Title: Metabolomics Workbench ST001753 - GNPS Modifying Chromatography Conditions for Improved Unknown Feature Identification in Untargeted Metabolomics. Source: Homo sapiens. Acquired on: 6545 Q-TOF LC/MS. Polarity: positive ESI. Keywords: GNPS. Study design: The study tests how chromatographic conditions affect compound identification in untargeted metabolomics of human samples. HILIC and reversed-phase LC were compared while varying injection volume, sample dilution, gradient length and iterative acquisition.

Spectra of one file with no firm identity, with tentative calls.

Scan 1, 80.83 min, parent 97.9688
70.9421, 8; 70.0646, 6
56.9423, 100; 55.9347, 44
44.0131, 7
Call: Likely inorganic or metal-containing ion. (p = 0.80)

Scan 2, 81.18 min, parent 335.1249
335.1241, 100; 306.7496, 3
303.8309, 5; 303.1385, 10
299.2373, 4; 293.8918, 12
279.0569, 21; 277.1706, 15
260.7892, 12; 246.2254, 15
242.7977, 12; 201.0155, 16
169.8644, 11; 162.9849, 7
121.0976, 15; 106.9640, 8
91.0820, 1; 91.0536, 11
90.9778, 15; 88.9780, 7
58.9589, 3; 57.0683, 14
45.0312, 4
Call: Best ion formula, uncertain: C19H20NaO4+.

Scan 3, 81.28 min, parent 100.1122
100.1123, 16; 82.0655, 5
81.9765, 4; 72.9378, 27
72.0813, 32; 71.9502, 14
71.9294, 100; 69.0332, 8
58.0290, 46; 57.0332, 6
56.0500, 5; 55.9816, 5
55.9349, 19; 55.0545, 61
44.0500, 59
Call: Likely formula C6H13N ([M+H]+, ion C6H14N+).

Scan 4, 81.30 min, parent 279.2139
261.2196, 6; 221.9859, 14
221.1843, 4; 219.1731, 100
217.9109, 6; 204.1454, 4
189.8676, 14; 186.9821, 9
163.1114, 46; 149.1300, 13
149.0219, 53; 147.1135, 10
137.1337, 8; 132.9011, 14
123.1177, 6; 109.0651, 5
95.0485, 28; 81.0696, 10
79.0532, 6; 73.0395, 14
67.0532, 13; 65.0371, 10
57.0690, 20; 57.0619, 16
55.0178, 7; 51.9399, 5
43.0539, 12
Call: Low-mass fragments fit 81.0696 C6H9+, 79.0532 C6H7+, 73.0395 C2H5N2O+, 67.0532 C5H7+, 57.0690 C4H9+, 55.0178 C3H3O+, 43.0539 C3H7+.

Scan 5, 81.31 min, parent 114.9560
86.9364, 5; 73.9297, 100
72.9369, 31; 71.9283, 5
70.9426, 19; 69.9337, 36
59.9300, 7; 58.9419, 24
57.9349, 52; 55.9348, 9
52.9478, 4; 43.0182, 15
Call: Likely inorganic or metal-containing ion. (p = 0.80)

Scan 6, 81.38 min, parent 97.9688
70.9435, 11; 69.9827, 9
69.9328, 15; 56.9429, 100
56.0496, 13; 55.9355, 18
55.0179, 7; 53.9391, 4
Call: Likely inorganic or metal-containing ion. (p = 0.80)

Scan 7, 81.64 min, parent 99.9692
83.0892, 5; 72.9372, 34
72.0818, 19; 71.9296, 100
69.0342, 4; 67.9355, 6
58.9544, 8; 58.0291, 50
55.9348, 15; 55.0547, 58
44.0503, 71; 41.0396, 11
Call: Unassigned.

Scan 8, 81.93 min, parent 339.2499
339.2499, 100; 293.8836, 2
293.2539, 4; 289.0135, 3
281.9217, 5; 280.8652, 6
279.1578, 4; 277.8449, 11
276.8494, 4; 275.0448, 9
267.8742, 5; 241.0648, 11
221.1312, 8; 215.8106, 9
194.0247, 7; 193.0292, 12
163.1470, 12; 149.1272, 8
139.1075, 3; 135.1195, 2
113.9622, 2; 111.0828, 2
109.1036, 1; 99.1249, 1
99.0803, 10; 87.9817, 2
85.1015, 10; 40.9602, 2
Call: Low-mass fragments fit 163.1470 C12H19+, 149.1272 C6H17N2O2+, 85.1015 C6H13+.

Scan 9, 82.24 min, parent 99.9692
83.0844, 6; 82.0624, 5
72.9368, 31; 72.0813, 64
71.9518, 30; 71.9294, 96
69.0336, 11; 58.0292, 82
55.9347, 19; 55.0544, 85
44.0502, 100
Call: Unknown.

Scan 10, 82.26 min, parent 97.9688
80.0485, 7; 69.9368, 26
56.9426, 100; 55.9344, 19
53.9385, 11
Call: Likely inorganic or metal-containing ion. (p = 0.80)

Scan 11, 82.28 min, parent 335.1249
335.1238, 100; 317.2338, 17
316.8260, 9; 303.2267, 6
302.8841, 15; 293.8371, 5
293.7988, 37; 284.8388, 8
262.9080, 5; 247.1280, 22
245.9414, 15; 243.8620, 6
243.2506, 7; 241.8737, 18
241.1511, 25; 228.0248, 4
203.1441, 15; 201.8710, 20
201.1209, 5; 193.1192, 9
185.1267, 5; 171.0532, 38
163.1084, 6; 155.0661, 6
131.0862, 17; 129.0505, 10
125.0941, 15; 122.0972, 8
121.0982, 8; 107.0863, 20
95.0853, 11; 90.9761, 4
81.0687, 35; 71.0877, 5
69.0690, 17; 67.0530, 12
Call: Low-mass fragments fit 95.0853 C7H11+, 81.0687 C6H9+, 69.0690 C5H9+.

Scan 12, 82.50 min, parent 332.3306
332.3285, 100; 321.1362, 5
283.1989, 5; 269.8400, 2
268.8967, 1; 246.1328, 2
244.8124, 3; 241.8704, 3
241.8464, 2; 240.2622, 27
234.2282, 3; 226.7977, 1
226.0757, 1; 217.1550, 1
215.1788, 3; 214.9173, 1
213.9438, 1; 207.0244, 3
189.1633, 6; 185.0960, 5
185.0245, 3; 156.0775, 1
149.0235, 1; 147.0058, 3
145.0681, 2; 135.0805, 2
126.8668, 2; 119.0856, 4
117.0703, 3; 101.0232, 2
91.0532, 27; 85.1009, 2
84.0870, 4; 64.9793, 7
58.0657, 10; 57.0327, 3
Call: Composition C23H42N+; not identified further.

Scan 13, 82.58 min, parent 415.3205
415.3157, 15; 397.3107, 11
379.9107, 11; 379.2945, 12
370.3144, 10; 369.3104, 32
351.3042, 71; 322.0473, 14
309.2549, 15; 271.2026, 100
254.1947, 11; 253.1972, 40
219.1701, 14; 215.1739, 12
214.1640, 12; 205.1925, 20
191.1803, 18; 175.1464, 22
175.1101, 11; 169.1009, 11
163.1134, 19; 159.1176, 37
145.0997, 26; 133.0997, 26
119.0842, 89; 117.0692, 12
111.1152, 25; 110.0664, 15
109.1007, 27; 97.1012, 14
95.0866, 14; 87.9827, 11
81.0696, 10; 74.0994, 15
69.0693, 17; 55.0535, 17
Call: Composition C27H43O3+; not identified further.

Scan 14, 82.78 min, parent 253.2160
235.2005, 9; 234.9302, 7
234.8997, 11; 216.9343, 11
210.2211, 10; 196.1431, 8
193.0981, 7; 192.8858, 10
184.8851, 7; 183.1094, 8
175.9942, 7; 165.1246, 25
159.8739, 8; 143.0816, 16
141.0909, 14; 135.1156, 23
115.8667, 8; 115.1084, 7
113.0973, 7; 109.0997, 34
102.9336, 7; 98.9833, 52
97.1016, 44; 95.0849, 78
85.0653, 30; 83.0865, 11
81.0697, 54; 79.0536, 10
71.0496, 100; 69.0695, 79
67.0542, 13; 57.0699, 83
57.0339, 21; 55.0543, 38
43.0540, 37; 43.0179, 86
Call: Best ion formula, uncertain: C16H29O2+. (p = 0.54).
Peak formulas, by exact mass: 43.0179 C2H3O+; 43.0540 C3H7+; 55.0543 C4H7+; 57.0339 C3H5O+; 57.0699 C4H9+; 67.0542 C5H7+; 69.0695 C5H9+; 71.0496 C4H7O+; 79.0536 C6H7+; 81.0697 C6H9+; 85.0653 C5H9O+; 95.0849 C7H11+; 97.1016 C7H13+; 135.1156 C10H15+; 141.0909 C8H13O2+

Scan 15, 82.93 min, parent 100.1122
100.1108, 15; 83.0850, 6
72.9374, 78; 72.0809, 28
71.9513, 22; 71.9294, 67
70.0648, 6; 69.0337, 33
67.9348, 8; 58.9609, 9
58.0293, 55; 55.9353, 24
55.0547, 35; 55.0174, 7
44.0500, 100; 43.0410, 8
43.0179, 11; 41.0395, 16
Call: Likely formula C6H13N ([M+H]+, ion C6H14N+). Much of the strong signal is not assigned to this ion.

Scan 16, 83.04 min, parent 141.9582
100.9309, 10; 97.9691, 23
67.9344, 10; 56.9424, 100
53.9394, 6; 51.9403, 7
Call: Likely inorganic or metal-containing ion. (p = 0.80)
